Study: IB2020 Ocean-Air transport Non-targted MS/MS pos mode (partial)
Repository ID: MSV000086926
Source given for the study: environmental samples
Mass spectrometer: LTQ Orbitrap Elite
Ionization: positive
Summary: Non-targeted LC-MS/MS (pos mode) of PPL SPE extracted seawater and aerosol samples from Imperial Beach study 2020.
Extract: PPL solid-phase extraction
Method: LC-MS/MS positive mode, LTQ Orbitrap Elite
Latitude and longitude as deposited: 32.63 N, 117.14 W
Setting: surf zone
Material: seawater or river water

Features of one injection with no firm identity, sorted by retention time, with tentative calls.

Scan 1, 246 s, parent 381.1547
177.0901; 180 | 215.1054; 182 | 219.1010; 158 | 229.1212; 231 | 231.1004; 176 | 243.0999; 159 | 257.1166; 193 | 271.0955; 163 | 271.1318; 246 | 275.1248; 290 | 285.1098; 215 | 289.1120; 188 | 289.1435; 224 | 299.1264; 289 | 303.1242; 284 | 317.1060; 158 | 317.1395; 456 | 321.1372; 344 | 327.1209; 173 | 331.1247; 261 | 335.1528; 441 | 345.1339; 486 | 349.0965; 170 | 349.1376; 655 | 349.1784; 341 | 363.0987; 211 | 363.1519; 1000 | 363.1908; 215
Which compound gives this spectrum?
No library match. No formula scored well. Losses from the precursor: 3 H2O to 327.1209, C6H10O5 to 219.1010.

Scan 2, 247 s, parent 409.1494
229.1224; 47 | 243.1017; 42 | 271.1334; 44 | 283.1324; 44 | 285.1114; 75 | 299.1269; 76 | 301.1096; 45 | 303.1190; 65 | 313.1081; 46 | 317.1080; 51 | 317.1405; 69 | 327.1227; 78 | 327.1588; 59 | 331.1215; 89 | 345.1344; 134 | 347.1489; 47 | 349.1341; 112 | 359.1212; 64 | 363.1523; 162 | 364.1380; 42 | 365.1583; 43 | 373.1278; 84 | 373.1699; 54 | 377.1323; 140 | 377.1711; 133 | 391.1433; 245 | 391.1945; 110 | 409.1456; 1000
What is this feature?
Peaks explained: 373.1278 C20H21O7+, 299.1269 C18H19O4+, 285.1114 C17H17O4+, 283.1324 C18H19O3+. Ion formula probably C20H25O9+.

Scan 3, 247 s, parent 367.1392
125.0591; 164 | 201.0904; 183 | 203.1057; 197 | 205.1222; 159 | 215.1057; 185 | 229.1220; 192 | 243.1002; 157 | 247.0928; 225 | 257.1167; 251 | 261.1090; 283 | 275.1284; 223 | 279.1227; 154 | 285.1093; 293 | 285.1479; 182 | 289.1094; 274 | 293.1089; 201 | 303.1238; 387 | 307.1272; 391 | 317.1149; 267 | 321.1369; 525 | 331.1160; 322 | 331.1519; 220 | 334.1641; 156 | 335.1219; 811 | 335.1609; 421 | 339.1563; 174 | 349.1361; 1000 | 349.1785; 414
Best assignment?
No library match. No formula scored well. Losses from the precursor: 2 H2O to 331.1160. Fragments with one fitting formula: 125.0591 C7H9O2+.

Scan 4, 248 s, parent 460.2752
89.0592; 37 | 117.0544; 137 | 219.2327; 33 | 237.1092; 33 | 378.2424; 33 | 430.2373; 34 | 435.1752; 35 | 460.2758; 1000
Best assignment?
C19H42NO11+; most likely C19H38O11 as [M+NH4]+. No structure assigned. Likely class: Carboxylic acids and derivatives. This scan alone may not settle the call.
Ranked candidates for C19H38O11 [M+NH4]+: O=COCCOCCOCCOCCOCCOCCOCCOCCOCCO (in silico): 17%; none of these: 83%

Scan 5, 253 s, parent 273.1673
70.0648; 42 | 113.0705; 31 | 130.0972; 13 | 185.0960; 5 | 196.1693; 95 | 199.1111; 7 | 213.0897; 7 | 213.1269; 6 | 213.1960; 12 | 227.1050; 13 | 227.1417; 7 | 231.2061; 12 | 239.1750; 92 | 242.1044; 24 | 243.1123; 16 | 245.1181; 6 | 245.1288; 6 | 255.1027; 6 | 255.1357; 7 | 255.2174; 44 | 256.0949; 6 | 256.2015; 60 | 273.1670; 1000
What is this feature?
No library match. No formula scored well. Fragments with one fitting formula: 130.0972 C5H12N3O+, 113.0705 C5H9N2O+, 70.0648 C4H8N+. Commonly read as 70.0648 (proline immonium), though other structures fit.

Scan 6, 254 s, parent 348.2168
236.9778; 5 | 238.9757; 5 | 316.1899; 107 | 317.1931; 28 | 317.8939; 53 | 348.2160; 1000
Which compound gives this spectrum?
Ion formula probably C20H30NO4+.

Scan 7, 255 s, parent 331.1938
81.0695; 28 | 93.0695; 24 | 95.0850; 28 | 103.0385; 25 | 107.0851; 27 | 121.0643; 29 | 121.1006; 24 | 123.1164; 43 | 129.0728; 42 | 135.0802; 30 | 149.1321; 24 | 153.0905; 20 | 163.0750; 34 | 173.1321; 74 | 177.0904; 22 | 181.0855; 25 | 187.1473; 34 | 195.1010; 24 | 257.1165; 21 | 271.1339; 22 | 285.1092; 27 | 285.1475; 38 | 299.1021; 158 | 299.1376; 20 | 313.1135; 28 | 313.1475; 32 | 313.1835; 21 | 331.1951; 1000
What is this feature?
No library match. No formula scored well. Fragments with one fitting formula: 173.1321 C13H17+, 123.1164 C9H15+, 121.0643 C8H9O+, 95.0850 C7H11+, 81.0695 C6H9+.

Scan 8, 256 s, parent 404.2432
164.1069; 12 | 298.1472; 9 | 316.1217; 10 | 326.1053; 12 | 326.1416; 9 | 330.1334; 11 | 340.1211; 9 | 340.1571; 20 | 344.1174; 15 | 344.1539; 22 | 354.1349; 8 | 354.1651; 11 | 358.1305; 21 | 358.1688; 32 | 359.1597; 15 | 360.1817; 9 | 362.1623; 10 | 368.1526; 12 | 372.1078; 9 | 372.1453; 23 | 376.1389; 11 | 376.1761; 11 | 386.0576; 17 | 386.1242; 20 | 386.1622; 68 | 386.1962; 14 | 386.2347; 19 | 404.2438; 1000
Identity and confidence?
Reads as calcium adduct ion (CaC17H38N3O5+).
